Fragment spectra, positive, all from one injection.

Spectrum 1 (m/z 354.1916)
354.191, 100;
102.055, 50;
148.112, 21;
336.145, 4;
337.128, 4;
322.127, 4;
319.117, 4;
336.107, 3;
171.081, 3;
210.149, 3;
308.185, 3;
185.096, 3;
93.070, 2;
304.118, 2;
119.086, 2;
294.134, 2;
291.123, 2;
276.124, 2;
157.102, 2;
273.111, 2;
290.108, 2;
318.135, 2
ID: Ion formula probably C18H28NO6+. RT = 4.3 min.
Peak assignments: 93.070 C7H9+ | 102.055 C4H8NO2+ | 119.086 C9H11+ | 148.112 C10H14N+ | 157.102 C12H13+ | 171.081 C12H11O+ | 185.096 C13H13O+ | 210.149 C12H20NO2+ | 276.124 C15H18NO4+ (loss of C3H10O2) | 291.123 C16H19O5+ (loss of C2H9NO) | 294.134 C15H20NO5+ (loss of C3H8O) | 354.191 precursor

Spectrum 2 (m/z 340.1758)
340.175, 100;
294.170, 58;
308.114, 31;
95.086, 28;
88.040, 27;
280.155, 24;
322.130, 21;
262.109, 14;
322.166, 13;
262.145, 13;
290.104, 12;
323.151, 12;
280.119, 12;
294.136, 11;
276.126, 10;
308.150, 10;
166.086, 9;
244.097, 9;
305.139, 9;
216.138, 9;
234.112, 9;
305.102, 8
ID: Likely formula C17H25NO6 ([M+H]+, ion C17H26NO6+). RT = 4.5 min.
Peak assignments: 88.040 C3H6NO2+ | 95.086 C7H11+ | 166.086 C9H12NO2+ | 216.138 C14H18NO+ | 234.112 C13H16NO3+ | 244.097 C14H14NO3+ (loss of C3H12O3) | 262.109 C14H16NO4+ (loss of C3H10O2) | 262.145 C15H20NO3+ (loss of C2H6O3) | 280.119 C14H18NO5+ (loss of C3H8O) | 280.155 C15H22NO4+ (loss of C2H4O2) | 294.170 C16H24NO4+ (loss of CH2O2) | 305.139 C17H21O5+ (loss of H2O + NH3) | 308.150 C16H22NO5+ (loss of CH4O) | 322.166 C17H24NO5+ (loss of H2O) | 340.175 precursor

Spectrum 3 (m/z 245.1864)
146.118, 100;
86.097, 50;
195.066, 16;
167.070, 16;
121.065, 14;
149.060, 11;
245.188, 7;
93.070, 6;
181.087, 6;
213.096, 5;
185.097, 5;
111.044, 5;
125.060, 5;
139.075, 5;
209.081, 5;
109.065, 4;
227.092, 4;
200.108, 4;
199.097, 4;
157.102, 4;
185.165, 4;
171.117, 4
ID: Likely Leucylleucine, CC(C)CC(N)C(=O)NC(CC(C)C)C(=O)O or a close isomer (C12H24N2O3, [M+H]+). Class: Carboxylic acids and derivatives. A better scan would help confirm this. RT = 4.3 min.
Candidates for C12H24N2O3 [M+H]+, with the chance of each: Leucylleucine, CC(C)CC(N)C(=O)NC(CC(C)C)C(=O)O: 0.19 | H-Leu-Ile-OH, CCC(C)C(NC(=O)C(N)CC(C)C)C(=O)O: 0.09 | H-Ile-Leu-OH, CCC(C)C(N)C(=O)NC(CC(C)C)C(=O)O: 0.05 | Isoleucylisoleucine, CCC(C)C(N)C(=O)NC(C(=O)O)C(C)CC: 0.03 | something else: 0.64
Peak assignments: 86.097 C5H12N+ | 93.070 C7H9+ | 109.065 C7H9O+ | 111.044 C6H7O2+ | 121.065 C8H9O+ | 125.060 C7H9O2+ | 146.118 C7H16NO2+ (loss of C5H9NO) | 245.188 precursor

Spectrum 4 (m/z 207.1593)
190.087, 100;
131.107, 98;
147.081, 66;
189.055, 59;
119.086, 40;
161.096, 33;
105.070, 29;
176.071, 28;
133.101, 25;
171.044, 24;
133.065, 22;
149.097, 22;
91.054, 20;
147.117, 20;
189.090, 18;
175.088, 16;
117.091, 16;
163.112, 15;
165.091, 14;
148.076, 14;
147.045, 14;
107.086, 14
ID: Likely formula C10H22O4 ([M+H]+, ion C10H23O4+). Some main peaks are unassigned, so the spectrum may be mixed. RT = 4.5 min

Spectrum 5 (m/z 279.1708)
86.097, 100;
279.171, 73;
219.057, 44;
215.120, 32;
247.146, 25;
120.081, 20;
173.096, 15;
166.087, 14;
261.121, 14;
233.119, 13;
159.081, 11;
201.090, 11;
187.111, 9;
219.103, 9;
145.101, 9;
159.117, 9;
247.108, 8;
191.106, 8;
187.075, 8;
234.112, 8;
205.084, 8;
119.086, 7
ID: Likely formula C15H22N2O3 ([M+H]+, ion C15H23N2O3+). RT = 4.4 min.
Candidates for C15H22N2O3 [M+H]+, with the chance of each: tolycaine, CCN(CC)CC(=O)Nc1c(C)cccc1C(=O)OC: 0.24 | H-Leu-Phe-OH, CC(C)CC(N)C(=O)NC(Cc1ccccc1)C(=O)O: 0.18 | H-Ile-Phe, CCC(C)C(N)C(=O)NC(Cc1ccccc1)C(=O)O: 0.08 | something else: 0.50
Peak assignments: 86.097 C5H12N+ | 119.086 C9H11+ | 120.081 C8H10N+ | 145.101 C11H13+ | 159.081 C11H11O+ | 159.117 C12H15+ | 166.087 C9H12NO2+ | 173.096 C12H13O+ | 187.075 C12H11O2+ (loss of C3H12N2O) | 187.111 C13H15O+ (loss of C2H8N2O2) | 191.106 C12H15O2+ (loss of C3H8N2O) | 201.090 C13H13O2+ (loss of C2H10N2O) | 234.112 C13H16NO3+ (loss of C2H7N) | 279.171 precursor

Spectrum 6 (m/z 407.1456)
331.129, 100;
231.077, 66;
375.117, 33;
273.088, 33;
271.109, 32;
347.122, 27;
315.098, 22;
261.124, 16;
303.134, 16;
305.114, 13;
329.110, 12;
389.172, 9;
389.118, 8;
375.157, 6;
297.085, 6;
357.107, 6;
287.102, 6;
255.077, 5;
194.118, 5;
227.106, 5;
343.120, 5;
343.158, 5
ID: Ion formula probably C19H23N2O8+. RT = 4.6 min.
Peak assignments: 194.118 C11H16NO2+ | 231.077 C12H11N2O3+ | 255.077 C14H11N2O3+ | 261.124 C14H17N2O3+ | 271.109 C15H15N2O3+ | 273.088 C14H13N2O4+ | 303.134 C16H19N2O4+ | 305.114 C15H17N2O5+ | 315.098 C16H15N2O5+ (loss of C3H8O3) | 329.110 C14H19NO8+• | 331.129 C17H19N2O5+ (loss of C2H4O3)

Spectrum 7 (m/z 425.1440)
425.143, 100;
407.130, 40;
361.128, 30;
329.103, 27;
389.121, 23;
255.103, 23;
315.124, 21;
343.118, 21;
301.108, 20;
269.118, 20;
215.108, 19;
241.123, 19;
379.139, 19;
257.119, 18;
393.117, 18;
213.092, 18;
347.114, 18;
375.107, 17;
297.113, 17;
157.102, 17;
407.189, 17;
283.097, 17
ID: Likely formula C20H24O10 ([M+H]+, ion C20H25O10+). RT = 4.4 min.
Peak assignments: 157.102 C12H13+ | 213.092 C14H13O2+ | 215.108 C14H15O2+ | 241.123 C16H17O2+ | 269.118 C17H17O3+ | 283.097 C17H15O4+ | 297.113 C18H17O4+ | 301.108 C17H17O5+ | 329.103 C18H17O6+ (loss of C2H8O4) | 343.118 C19H19O6+ (loss of CH6O4) | 347.114 C18H19O7+ (loss of C2H6O3) | 361.128 C19H21O7+ (loss of CH2O2 + H2O) | 379.139 C19H23O8+ (loss of CH2O2) | 393.117 C19H21O9+ (loss of CH4O) | 425.143 precursor

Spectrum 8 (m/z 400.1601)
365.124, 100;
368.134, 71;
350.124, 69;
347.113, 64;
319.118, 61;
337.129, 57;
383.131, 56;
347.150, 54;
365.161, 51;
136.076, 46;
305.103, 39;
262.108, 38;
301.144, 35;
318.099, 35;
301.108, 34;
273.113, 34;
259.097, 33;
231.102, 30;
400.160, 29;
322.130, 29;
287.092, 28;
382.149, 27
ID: Ion formula probably C18H26NO9+. RT = 4.3 min.
Peak assignments: 231.102 C14H15O3+ | 259.097 C15H15O4+ | 262.108 C14H16NO4+ | 273.113 C16H17O4+ | 287.092 C16H15O5+ | 301.108 C17H17O5+ (loss of CH9NO4) | 305.103 C16H17O6+ (loss of C2H9NO3) | 319.118 C17H19O6+ (loss of CH7NO3) | 322.130 C16H20NO6+ (loss of C2H6O3) | 337.129 C17H21O7+ (loss of CH5NO2) | 347.113 C18H19O7+ (loss of 2 H2O + NH3) | 350.124 C17H20NO7+ (loss of CH6O2) | 365.124 C18H21O8+ (loss of H2O + NH3) | 368.134 C17H22NO8+ (loss of CH4O) | 400.160 precursor

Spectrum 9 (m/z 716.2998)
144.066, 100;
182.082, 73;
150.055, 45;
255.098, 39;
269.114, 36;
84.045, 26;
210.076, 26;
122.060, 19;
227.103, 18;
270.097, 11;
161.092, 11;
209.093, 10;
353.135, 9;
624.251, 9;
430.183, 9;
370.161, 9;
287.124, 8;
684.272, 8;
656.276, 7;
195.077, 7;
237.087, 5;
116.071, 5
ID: Ion formula probably C30H46N5O15+. RT = 4.5 min.
Peak assignments: 84.045 C4H6NO+ | 116.071 C5H10NO2+ | 122.060 C7H8NO+ | 144.066 C6H10NO3+ | 150.055 C8H8NO2+ | 161.092 C6H13N2O3+ | 182.082 C9H12NO3+ | 195.077 C9H11N2O3+ | 209.093 C10H13N2O3+ | 210.076 C10H12NO4+ | 227.103 C10H15N2O4+ | 237.087 C11H13N2O4+ | 255.098 C11H15N2O5+ | 269.114 C12H17N2O5+ | 270.097 C12H16NO6+ | 287.124 C12H19N2O6+ | 353.135 C16H21N2O7+ | 370.161 C16H24N3O7+ | 430.183 C18H28N3O9+ | 624.251 C27H38N5O12+ (loss of C3H8O3) | 656.276 C28H42N5O13+ (loss of C2H4O2) | 684.272 C29H42N5O14+ (loss of CH4O)

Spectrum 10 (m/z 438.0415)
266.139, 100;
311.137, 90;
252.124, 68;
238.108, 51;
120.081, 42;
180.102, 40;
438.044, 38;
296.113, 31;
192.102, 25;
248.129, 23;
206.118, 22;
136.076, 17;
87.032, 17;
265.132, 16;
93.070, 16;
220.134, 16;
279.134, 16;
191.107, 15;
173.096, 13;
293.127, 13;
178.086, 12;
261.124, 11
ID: By mass alone: 136.076 C8H10NO+, 120.081 C8H10N+, 93.070 C7H9+. No confident formula. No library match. RT = 4.4 min

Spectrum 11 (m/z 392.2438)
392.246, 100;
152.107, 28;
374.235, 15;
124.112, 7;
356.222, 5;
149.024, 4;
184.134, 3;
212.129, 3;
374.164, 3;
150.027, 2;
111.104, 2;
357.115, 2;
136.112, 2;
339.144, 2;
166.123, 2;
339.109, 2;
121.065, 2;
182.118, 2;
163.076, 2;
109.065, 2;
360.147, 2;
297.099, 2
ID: Mass differences fit 2 H2O to 356.222. By mass alone: 166.123 C10H16NO+, 152.107 C9H14NO+, 136.112 C9H14N+, 124.112 C8H14N+, 121.065 C8H9O+, 109.065 C7H9O+. No confident formula. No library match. RT = 4.3 min

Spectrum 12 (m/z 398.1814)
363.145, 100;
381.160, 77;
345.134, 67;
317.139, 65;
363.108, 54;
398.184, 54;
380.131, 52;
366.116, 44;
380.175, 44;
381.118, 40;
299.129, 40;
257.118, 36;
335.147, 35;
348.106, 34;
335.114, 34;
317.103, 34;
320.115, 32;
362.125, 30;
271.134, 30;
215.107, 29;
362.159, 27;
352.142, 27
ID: Mass differences fit H2O + NH3 to 363.145, 2 H2O to 362.159. No confident formula. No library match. RT = 4.4 min

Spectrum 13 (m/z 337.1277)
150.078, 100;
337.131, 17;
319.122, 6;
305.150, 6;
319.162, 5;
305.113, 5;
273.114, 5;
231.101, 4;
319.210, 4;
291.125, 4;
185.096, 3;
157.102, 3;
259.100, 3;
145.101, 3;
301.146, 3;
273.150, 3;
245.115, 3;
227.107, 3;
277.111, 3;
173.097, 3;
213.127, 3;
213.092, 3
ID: Ion formula probably C17H21O7+. A better scan would help confirm this. Some main peaks are unassigned, so the spectrum may be mixed. RT = 4.4 min

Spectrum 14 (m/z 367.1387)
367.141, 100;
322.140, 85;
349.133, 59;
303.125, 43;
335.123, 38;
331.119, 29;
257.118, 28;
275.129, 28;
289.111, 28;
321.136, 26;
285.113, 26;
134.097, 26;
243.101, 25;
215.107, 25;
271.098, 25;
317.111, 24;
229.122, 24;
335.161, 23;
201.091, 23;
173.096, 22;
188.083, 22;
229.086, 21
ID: Likely formula C18H22O8 ([M+H]+, ion C18H23O8+). RT = 4.4 min

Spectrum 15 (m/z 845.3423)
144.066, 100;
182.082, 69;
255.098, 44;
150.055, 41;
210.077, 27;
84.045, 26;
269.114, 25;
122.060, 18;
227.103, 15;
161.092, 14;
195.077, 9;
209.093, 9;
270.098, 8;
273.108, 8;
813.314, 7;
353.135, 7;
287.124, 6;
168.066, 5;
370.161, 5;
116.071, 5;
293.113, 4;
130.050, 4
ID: By mass alone: 168.066 C8H10NO3+, 161.092 C6H13N2O3+, 144.066 C6H10NO3+, 122.060 C7H8NO+, 84.045 C4H6NO+. No confident formula. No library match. RT = 4.4 min

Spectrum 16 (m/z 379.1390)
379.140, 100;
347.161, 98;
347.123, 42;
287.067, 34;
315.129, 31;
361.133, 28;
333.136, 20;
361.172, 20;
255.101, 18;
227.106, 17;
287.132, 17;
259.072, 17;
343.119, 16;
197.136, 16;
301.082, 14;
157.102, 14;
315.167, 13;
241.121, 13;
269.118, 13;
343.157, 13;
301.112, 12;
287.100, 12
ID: Composition C19H23O8+; not identified further. A better scan would help confirm this. RT = 4.5 min

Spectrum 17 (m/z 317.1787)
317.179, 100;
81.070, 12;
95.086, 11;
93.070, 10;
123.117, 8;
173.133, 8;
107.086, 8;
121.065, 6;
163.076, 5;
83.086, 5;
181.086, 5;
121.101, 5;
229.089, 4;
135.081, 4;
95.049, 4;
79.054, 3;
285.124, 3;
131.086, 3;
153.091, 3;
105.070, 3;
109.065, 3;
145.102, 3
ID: By mass alone: 173.133 C13H17+, 153.091 C9H13O2+, 145.102 C11H13+, 131.086 C10H11+, 123.117 C9H15+, 121.101 C9H13+, 109.065 C7H9O+, 107.086 C8H11+, 105.070 C8H9+, 95.086 C7H11+, 95.049 C6H7O+, 93.070 C7H9+, 83.086 C6H11+, 81.070 C6H9+, 79.054 C6H7+. Ranked ion formulas (unconfirmed): C16H29O4S+, score 0.33. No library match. RT = 4.5 min

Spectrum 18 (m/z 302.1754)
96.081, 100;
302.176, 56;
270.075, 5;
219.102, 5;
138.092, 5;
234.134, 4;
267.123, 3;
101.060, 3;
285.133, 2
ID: Ion formula probably C18H24NO3+. RT = 4.5 min.
Peak assignments: 96.081 C6H10N+ | 138.092 C8H12NO+ | 219.102 C13H15O3+ (loss of C5H9N) | 302.176 precursor

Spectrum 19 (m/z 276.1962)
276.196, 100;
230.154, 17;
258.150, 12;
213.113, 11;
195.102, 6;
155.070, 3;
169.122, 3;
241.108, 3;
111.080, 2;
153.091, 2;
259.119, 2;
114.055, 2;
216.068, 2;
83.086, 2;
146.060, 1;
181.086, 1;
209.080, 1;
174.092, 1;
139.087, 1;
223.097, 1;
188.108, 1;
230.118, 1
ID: Likely formula C17H25NO2 ([M+H]+, ion C17H26NO2+). RT = 4.3 min

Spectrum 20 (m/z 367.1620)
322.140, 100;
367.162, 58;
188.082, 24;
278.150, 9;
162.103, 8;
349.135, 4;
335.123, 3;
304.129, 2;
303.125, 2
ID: Ion formula probably C16H23N4O6+. RT = 4.4 min.
Peak assignments: 162.103 C9H12N3+ | 188.082 C10H10N3O+ | 278.150 C14H20N3O3+ (loss of C2H3NO3) | 322.140 C15H20N3O5+ (loss of CH3NO) | 367.162 precursor

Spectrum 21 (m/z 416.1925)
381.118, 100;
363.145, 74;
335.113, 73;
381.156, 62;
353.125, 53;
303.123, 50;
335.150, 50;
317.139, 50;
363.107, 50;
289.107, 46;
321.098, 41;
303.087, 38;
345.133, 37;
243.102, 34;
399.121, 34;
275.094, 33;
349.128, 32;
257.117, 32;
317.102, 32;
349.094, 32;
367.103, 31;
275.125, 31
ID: Likely formula C19H26O9 ([M+NH4]+, ion C19H30NO9+). RT = 4.5 min.
Peak assignments: 257.117 C16H17O3+ | 289.107 C16H17O5+ | 303.087 C16H15O6+ | 303.123 C17H19O5+ | 317.102 C17H17O6+ (loss of C2H13NO3) | 317.139 C18H21O5+ (loss of CH9NO4) | 321.098 C16H17O7+ (loss of C3H13NO2) | 335.113 C17H19O7+ (loss of C2H11NO2) | 335.150 C18H23O6+ (loss of CH7NO3) | 345.133 C19H21O6+ (loss of H9NO3) | 349.128 C18H21O7+ (loss of CH9NO2) | 353.125 C17H21O8+ (loss of C2H9NO) | 363.145 C19H23O7+ (loss of 2 H2O + NH3)

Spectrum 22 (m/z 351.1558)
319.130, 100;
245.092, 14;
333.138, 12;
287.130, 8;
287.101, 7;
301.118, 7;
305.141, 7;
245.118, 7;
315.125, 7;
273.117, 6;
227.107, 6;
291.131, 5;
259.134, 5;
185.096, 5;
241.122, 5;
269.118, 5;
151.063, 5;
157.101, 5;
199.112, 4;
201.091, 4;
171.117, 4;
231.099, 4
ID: Ion formula probably C17H23N2O6+. RT = 4.5 min.
Peak assignments: 157.101 C12H13+ | 171.117 C13H15+ | 185.096 C13H13O+ | 199.112 C14H15O+ | 201.091 C13H13O2+ | 227.107 C15H15O2+ | 241.122 C16H17O2+ | 245.092 C13H13N2O3+ | 245.118 C15H17O3+ | 259.134 C16H19O3+ (loss of CH4N2O3) | 301.118 C16H17N2O4+ (loss of CH6O2) | 319.130 C16H19N2O5+ (loss of CH4O)

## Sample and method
Source given for the study: environmental samples
Mass spectrometer: Q Exactive
Study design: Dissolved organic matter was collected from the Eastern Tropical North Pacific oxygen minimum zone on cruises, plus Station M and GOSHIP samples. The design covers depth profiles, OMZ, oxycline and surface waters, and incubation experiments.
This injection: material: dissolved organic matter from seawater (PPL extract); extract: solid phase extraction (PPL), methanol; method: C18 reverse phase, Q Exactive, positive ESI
Data set: Lab ETNP 2017 and 2018
Repository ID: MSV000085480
